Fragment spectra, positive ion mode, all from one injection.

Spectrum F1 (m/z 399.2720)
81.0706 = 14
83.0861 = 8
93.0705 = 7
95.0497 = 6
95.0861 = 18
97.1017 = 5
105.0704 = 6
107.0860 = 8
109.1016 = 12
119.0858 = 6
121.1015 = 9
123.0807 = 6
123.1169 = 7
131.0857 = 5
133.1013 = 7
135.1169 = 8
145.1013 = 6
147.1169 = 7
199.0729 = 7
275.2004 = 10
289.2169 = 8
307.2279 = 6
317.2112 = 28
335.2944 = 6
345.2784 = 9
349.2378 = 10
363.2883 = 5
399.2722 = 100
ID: Low-mass fragments fit 147.1169 C11H15+, 145.1013 C11H13+, 135.1169 C10H15+, 131.0857 C10H11+, 123.1169 C9H15+, 119.0858 C9H11+, 109.1016 C8H13+, 107.0860 C8H11+, 105.0704 C8H9+, 97.1017 C7H13+, 95.0861 C7H11+, 95.0497 C6H7O+, 93.0705 C7H9+, 83.0861 C6H11+. Retention time: 637 s.

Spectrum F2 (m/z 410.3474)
81.0704 = 7 (C6H9+)
83.0860 = 5 (C6H11+)
85.1018 = 22 (C6H13+)
87.0445 = 5 (C4H7O2+)
89.0602 = 100
93.0704 = 5 (C7H9+)
95.0860 = 8 (C7H11+)
97.1016 = 5 (C7H13+)
107.0860 = 5 (C8H11+)
109.1014 = 7 (C8H13+)
121.1014 = 4
123.0805 = 4
133.0860 = 63
138.0915 = 10
149.0233 = 6
151.0968 = 6 (C6H15O4+)
177.1123 = 11
195.1226 = 4 (C8H19O5+)
239.1485 = 32 (C10H23O6+)
243.2312 = 5
393.3208 = 26
ID: [M+NH4]+ of C21H44O6; a weak lead is 2-[2-[2-[2-(2-undecoxyethoxy)ethoxy]ethoxy]ethoxy]ethanol, CCCCCCCCCCCOCCOCCOCCOCCOCCO or something close to it. Class: Organooxygen compounds. Retention time: 639 s.
Ranked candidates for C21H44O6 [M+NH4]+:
- 2-[2-[2-[2-(2-undecoxyethoxy)ethoxy]ethoxy]ethoxy]ethanol, CCCCCCCCCCCOCCOCCOCCOCCOCCO, p=0.63
- CC(C)CCCCCCCCOCCOCCOCCOCCOCCO, p=0.05
- none of these, p=0.32

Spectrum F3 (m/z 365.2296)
79.0548 = 4 (C6H7+)
81.0705 = 12 (C6H9+)
83.0861 = 12 (C6H11+)
93.0704 = 6 (C7H9+)
95.0860 = 15 (C7H11+)
97.1017 = 10 (C7H13+)
105.0703 = 4 (C8H9+)
107.0859 = 8 (C8H11+)
109.0651 = 3 (C7H9O+)
109.1015 = 11 (C8H13+)
111.0808 = 4 (C7H11O+)
111.1171 = 5 (C8H15+)
119.0857 = 5 (C9H11+)
121.1014 = 8
123.0807 = 4
123.1171 = 6 (C9H15+)
133.1013 = 6
135.1169 = 7 (C10H15+)
147.1169 = 4 (C11H15+)
149.0235 = 3
149.1324 = 4 (C11H17+)
161.1325 = 3 (C12H17+)
309.1687 = 4 (C15H26NaO5+ (loss of C4H8))
319.2993 = 6
333.2419 = 5
347.2572 = 3
347.2940 = 8
365.2291 = 100 (C19H34NaO5+ (precursor))
ID: Tentative composition C19H34NaO5+. Another ion of the same compound would help confirm this. Retention time: 642 s.

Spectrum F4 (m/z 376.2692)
81.0705 = 25 (C6H9+)
83.0861 = 14 (C6H11+)
93.0704 = 12 (C7H9+)
95.0860 = 27 (C7H11+)
97.0653 = 17 (C6H9O+)
101.0602 = 14 (C5H9O2+)
109.1015 = 16 (C8H13+)
111.0807 = 12 (C7H11O+)
113.0599 = 14 (C6H9O2+)
115.0393 = 44 (C5H7O3+)
115.0756 = 54 (C6H11O2+)
121.1014 = 17
125.0598 = 20 (C7H9O2+)
127.0754 = 11 (C7H11O2+)
129.0912 = 15 (C7H13O2+)
135.1169 = 12 (C10H15+)
137.0596 = 18 (C8H9O2+)
143.0703 = 31 (C7H11O3+)
161.0816 = 12 (C7H13O4+)
227.2001 = 11 (C14H27O2+)
277.2085 = 14
293.2108 = 16
294.2148 = 22
295.2171 = 100
311.2210 = 14
312.2250 = 15
313.2277 = 70
327.2445 = 15
ID: Tentative composition C19H38NO6+. Retention time: 646 s.

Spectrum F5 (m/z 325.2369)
79.0549 = 20 (C6H7+)
81.0705 = 78 (C6H9+)
83.0861 = 38 (C6H11+)
93.0703 = 44 (C7H9+)
95.0860 = 100 (C7H11+)
97.1015 = 31 (C7H13+)
107.0858 = 51 (C8H11+)
109.1015 = 92 (C8H13+)
111.0443 = 33 (C6H7O2+)
119.0858 = 22 (C9H11+)
121.1014 = 64
123.0808 = 23
123.1170 = 49 (C9H15+)
133.1012 = 35
135.1168 = 50 (C10H15+)
137.1326 = 22 (C10H17+)
139.1118 = 21 (C9H15O+)
147.1168 = 23 (C11H15+)
149.1326 = 27 (C11H17+)
167.1064 = 32 (C10H15O2+)
209.1167 = 25 (C12H17O3+)
237.1117 = 26
237.2212 = 24 (C16H29O+ (loss of C3H4O3))
265.2165 = 30 (C17H29O2+ (loss of C2H4O2))
275.2005 = 32 (C18H27O2+ (loss of CH6O2))
293.2115 = 64 (C18H29O3+ (loss of CH4O))
307.2621 = 60
311.2213 = 21
ID: Composition C19H33O4+; not identified further. A better scan would help confirm this. Retention time: 652 s.

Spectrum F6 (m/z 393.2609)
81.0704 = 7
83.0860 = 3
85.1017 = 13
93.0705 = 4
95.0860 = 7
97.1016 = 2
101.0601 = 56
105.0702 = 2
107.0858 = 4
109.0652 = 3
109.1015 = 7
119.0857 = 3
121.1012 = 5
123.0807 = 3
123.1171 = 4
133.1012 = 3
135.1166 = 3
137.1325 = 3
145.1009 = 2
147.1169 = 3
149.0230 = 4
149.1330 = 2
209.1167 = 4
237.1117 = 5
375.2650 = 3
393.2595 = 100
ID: Low-mass fragments fit 147.1169 C11H15+, 123.1171 C9H15+, 119.0857 C9H11+, 109.1015 C8H13+, 109.0652 C7H9O+, 107.0858 C8H11+, 101.0601 C5H9O2+, 95.0860 C7H11+, 93.0705 C7H9+, 85.1017 C6H13+, 83.0860 C6H11+, 81.0704 C6H9+. Candidate ion formulas, none certain: C21H38NaO5+ (score 0.10, explains 79%). Retention time: 653 s.

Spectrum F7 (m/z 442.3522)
81.0705 = 17 (C6H9+)
83.0861 = 9 (C6H11+)
85.1017 = 30 (C6H13+)
89.0603 = 47
93.0703 = 16 (C7H9+)
95.0860 = 21 (C7H11+)
97.1016 = 9 (C7H13+)
107.0859 = 11 (C8H11+)
109.1015 = 19 (C8H13+)
117.0549 = 49 (C5H9O3+)
119.0856 = 8 (C9H11+)
121.0650 = 77 (C8H9O+)
121.1013 = 11
123.1171 = 11 (C9H15+)
133.0861 = 24
133.1012 = 8
135.0808 = 6 (C9H11O+)
135.1169 = 11 (C10H15+)
147.0805 = 8 (C10H11O+)
147.1166 = 7 (C11H15+)
165.0911 = 53 (C10H13O2+)
209.1170 = 11 (C12H17O3+)
271.1538 = 100 (C14H23O5+)
277.1794 = 8
347.2935 = 7
357.2789 = 12 (C24H37O2+ (loss of CH11NO3))
375.2897 = 31 (C24H39O3+ (loss of CH9NO2))
393.3020 = 9 (C24H41O4+ (loss of CH7NO))
ID: Likely formula C25H44O5 ([M+NH4]+, ion C25H48NO5+). Retention time: 659 s.

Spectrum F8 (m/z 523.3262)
81.0705 = 9 (C6H9+)
83.0497 = 13 (C5H7O+)
85.0654 = 6 (C5H9O+)
95.0496 = 5 (C6H7O+)
95.0861 = 5 (C7H11+)
107.0859 = 5 (C8H11+)
109.1016 = 14 (C8H13+)
121.1015 = 5
127.0756 = 13 (C7H11O2+)
149.0961 = 8 (C10H13O+)
153.0912 = 5 (C9H13O2+)
155.0703 = 10 (C8H11O3+)
245.1539 = 11 (C16H21O2+)
299.2006 = 13 (C20H27O2+)
327.1958 = 8
345.2074 = 6 (C21H29O4+)
365.2115 = 10
371.2221 = 7
383.2215 = 12
401.2331 = 7
405.2417 = 5
409.2728 = 5
419.2582 = 11 (C28H35O3+)
423.2535 = 7 (C27H35O4+)
427.2840 = 14
437.2686 = 46 (C28H37O4+ (loss of CH10O4))
455.2791 = 100 (C28H39O5+ (loss of CH8O3))
473.2896 = 27 (C28H41O6+ (loss of CH6O2))
ID: Likely formula C29H46O8 ([M+H]+, ion C29H47O8+). Retention time: 664 s.

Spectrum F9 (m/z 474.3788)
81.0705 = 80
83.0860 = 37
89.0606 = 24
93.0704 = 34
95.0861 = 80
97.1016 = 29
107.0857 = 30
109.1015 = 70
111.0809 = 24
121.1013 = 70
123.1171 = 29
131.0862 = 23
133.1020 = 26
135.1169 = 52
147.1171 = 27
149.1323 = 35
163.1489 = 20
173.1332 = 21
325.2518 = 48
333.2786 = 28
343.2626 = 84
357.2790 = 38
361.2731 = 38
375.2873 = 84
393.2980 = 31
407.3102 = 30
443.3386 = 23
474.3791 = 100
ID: Precursor loses CH5N to 443.3386. Low-mass fragments fit 173.1332 C13H17+, 163.1489 C12H19+, 147.1171 C11H15+, 135.1169 C10H15+, 131.0862 C10H11+, 123.1171 C9H15+, 111.0809 C7H11O+, 109.1015 C8H13+, 107.0857 C8H11+, 97.1016 C7H13+, 95.0861 C7H11+, 93.0704 C7H9+, 83.0860 C6H11+, 81.0705 C6H9+. Retention time: 689 s.

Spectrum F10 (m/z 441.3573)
79.0548 = 9 (C6H7+)
81.0706 = 30 (C6H9+)
83.0860 = 19 (C6H11+)
93.0704 = 14 (C7H9+)
95.0861 = 49 (C7H11+)
97.0653 = 12 (C6H9O+)
97.1016 = 17 (C7H13+)
105.0704 = 9 (C8H9+)
107.0857 = 15 (C8H11+)
109.1016 = 28 (C8H13+)
111.0444 = 12 (C6H7O2+)
111.1171 = 10 (C8H15+)
119.0857 = 9 (C9H11+)
121.1013 = 19
123.1168 = 24 (C9H15+)
125.0601 = 12 (C7H9O2+)
131.0857 = 9 (C10H11+)
133.1011 = 14
135.1164 = 14 (C10H15+)
147.1170 = 10 (C11H15+)
149.1329 = 11 (C11H17+)
279.1957 = 9
297.2063 = 21 (C17H29O4+)
331.2993 = 9 (C23H39O+)
349.3093 = 14
359.2934 = 32
377.3047 = 100
395.3161 = 12 (C24H43O4+ (loss of C2H6O))
ID: Likely formula C26H48O5 ([M+H]+, ion C26H49O5+). Retention time: 702 s.

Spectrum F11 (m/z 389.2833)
81.0703 = 1 (C6H9+)
83.0861 = 7 (C6H11+)
95.0860 = 2 (C7H11+)
105.0696 = 2 (C8H9+)
119.0165 = 1
141.0700 = 1 (C11H9+)
155.0857 = 1 (C12H11+)
181.1008 = 2 (C14H13+)
193.1018 = 1 (C15H13+)
205.1015 = 1 (C16H13+)
207.1167 = 1 (C16H15+)
209.1323 = 2 (C16H17+)
217.1022 = 1 (C17H13+)
219.1173 = 1 (C17H15+)
221.1320 = 3
223.1484 = 1 (C17H19+)
231.1164 = 2 (C18H15+)
232.1247 = 1 (C18H16+•)
236.1556 = 1
237.1281 = 1 (C17H17O+)
245.1325 = 2 (C19H17+)
247.1478 = 4 (C19H19+)
248.1199 = 1
249.1271 = 10 (C18H17O+)
263.1432 = 3 (C19H19O+)
264.1505 = 12 (C19H20O+•)
265.1584 = 6 (C19H21O+)
389.2835 = 100 (C28H37O+ (precursor))
ID: Likely formula C28H36O ([M+H]+, ion C28H37O+). Retention time: 745 s.
Ranked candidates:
- CC(C)C(C)C=CC(C)C1CC=C2C3=C(C=CC21C)C1(C)CCC(=O)C=C1C=C3 as [M+H]+ (in silico), p=0.14
- Colletosterol A, CC(C)C(C)C=CC(C)C1CC(=O)C2=C3C=CC4=CC(O)CCC4(C)C3(O)CCC21C as [M+H-2H2O]+, p=0.03
- none of these, p=0.83

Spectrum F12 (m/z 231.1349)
81.0453 = 15 (C4H5N2+)
95.0609 = 18 (C5H7N2+)
97.0764 = 11 (C5H9N2+)
107.0607 = 14 (C6H7N2+)
108.0560 = 17 (C5H6N3+)
109.0764 = 10 (C6H9N2+)
110.0717 = 16 (C5H8N3+)
111.0794 = 10
112.0873 = 13 (C5H10N3+)
121.0763 = 10 (C7H9N2+)
122.0714 = 30 (C6H8N3+)
124.0873 = 10 (C6H10N3+)
134.0715 = 13 (C7H8N3+ (loss of C4H7N3))
136.0871 = 13 (C7H10N3+ (loss of C4H5N3))
137.0822 = 14 (C6H9N4+ (loss of C5H6N2))
147.0670 = 12 (C7H7N4+ (loss of C4H8N2))
148.0868 = 32 (C8H10N3+ (loss of C3H5N3))
149.0823 = 51 (C7H9N4+ (loss of C4H6N2))
151.0978 = 33 (C7H11N4+ (loss of C4H4N2))
163.0976 = 21 (C8H11N4+ (loss of C3H4N2))
173.0823 = 19 (C9H9N4+ (loss of C2H6N2))
188.0937 = 14 (C9H10N5+ (loss of C2H5N))
189.1137 = 27 (C10H13N4+ (loss of CH2N2))
190.1085 = 57 (C9H12N5+ (loss of C2H3N))
191.1160 = 28 (C9H13N5+•)
204.1251 = 11 (C10H14N5+ (loss of HCN))
214.1083 = 26 (C11H12N5+ (loss of NH3))
231.1357 = 100 (C11H15N6+ (precursor))
ID: Tentative composition C11H15N6+. Retention time: 750 s.

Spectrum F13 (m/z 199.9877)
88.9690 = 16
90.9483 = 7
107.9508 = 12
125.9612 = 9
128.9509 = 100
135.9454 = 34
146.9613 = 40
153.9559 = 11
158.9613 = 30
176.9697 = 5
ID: Likely inorganic or metal-containing ion. Retention time: 810 s.

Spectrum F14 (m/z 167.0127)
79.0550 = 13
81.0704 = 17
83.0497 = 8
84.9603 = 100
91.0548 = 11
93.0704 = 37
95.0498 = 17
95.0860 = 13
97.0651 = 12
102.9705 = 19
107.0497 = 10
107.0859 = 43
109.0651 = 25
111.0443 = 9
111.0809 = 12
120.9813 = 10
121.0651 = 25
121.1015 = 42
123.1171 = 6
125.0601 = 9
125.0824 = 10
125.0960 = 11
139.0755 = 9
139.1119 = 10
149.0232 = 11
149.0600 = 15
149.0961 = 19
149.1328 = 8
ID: Likely inorganic or metal-containing ion. A better scan would help confirm this. Retention time: 900 s.

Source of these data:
Source given for the study: environmental samples
Acquired on: Q Exactive
Study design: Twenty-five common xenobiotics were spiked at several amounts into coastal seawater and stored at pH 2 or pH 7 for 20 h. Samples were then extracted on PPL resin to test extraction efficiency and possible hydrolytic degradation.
This injection: treatment: xenobiotic mix spike; storage ph: 2; setting: coastal seawater pier; dose: 100 ng; time: 20 h; material: seawater extracted on PPL resin
Project: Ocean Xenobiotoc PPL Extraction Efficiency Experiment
